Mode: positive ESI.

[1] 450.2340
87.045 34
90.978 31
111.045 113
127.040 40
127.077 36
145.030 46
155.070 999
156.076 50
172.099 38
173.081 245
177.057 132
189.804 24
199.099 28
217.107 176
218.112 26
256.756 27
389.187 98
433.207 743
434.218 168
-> Tentatively 1,4,7,14,17,20-hexaoxacyclohexacosane-8,13,21,26-tetrone, O=C1CCCCC(=O)OCCOCCOC(=O)CCCCC(=O)OCCOCCO1 (C20H32O10, [M+NH4]+). Likely class: Carboxylic acids and derivatives. This scan alone may not settle the call. tR 3.5 min.
Assigned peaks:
155.070: C8H11O3+
173.081: C8H13O4+
217.107: C10H17O5+
433.207: C20H33O10+ loss of NH3
Possible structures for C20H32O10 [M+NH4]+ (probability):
1,4,7,14,17,20-hexaoxacyclohexacosane-8,13,21,26-tetrone, O=C1CCCCC(=O)OCCOCCOC(=O)CCCCC(=O)OCCOCCO1, p=0.67
none of these, p=0.33

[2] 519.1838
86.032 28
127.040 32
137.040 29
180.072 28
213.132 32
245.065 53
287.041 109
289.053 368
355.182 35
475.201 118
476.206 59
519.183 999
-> Best ion formula, uncertain: C24H32NaO11+. This scan alone may not settle the call. tR 3.5 min.
Assigned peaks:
127.040: C6H7O3+
287.041: C11H11O9+
289.053: C9H14NaO9+
519.183: precursor

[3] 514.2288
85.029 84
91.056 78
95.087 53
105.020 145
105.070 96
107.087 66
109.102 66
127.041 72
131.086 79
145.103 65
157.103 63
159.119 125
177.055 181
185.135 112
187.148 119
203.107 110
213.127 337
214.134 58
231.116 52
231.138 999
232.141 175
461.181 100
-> Likely formula C24H32O11 ([M+NH4]+, ion C24H36NO11+). tR 3.5 min.
Assigned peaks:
85.029: C4H5O2+
105.070: C8H9+
109.102: C8H13+
131.086: C10H11+
177.055: C10H9O3+
187.148: C14H19+
203.107: C13H15O2+
213.127: C15H17O+
231.138: C15H19O2+
461.181: C24H29O9+ loss of 2 H2O + NH3

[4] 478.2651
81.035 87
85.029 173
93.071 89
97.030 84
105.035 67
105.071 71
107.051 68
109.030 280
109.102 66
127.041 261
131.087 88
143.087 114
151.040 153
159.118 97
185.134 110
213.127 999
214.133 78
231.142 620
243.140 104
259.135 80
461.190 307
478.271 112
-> Composition C22H40NO10+; not identified further. This scan alone may not settle the call. tR 3.5 min.

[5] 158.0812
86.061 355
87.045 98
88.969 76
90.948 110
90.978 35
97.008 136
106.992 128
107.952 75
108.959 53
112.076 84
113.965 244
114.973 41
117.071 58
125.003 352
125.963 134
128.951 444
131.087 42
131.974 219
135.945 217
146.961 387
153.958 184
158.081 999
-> Composition C7H12NO3+; not identified further. Another ion of the same compound would help confirm this. Some main peaks are unassigned, so the spectrum may be mixed. tR 3.6 min.

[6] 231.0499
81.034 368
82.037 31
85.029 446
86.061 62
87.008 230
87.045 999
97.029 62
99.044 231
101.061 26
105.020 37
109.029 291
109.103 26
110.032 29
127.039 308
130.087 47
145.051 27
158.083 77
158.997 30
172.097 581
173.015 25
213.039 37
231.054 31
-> Best ion formula, uncertain: C9H11O7+. tR 3.6 min.
Assigned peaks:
81.034: C5H5O+ loss of C4H6O6
85.029: C4H5O2+ loss of C5H6O5
87.008: C3H3O3+ loss of C6H8O4
87.045: C4H7O2+ loss of C5H4O5
97.029: C5H5O2+ loss of C4H6O5
99.044: C5H7O2+ loss of C4H4O5
109.029: C6H5O2+ loss of C3H6O5
127.039: C6H7O3+ loss of C3H4O4

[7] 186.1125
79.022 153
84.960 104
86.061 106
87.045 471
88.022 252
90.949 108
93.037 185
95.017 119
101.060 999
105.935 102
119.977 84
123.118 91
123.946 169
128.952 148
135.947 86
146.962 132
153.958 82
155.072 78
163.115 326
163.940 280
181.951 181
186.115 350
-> Best ion formula, uncertain: C9H16NO3+. Some main peaks are unassigned, so the spectrum may be mixed. tR 3.6 min.

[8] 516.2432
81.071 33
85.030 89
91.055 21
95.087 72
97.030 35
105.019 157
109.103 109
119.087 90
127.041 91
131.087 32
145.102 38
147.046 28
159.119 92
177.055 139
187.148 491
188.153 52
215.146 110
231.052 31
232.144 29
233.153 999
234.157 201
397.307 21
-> Likely formula C24H34O11 ([M+NH4]+, ion C24H38NO11+). This scan alone may not settle the call. tR 3.6 min.
Assigned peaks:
105.019: C3H5O4+
177.055: C10H9O3+
187.148: C14H19+
233.153: C15H21O2+

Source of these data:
Organism or sample type: Zea mays
Mass spectrometer: Q-Exactive
Study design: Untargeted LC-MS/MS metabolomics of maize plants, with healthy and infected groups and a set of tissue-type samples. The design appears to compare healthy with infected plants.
Method: Q-Exactive LC-MS/MS
Title: 3D-Maize I
Repository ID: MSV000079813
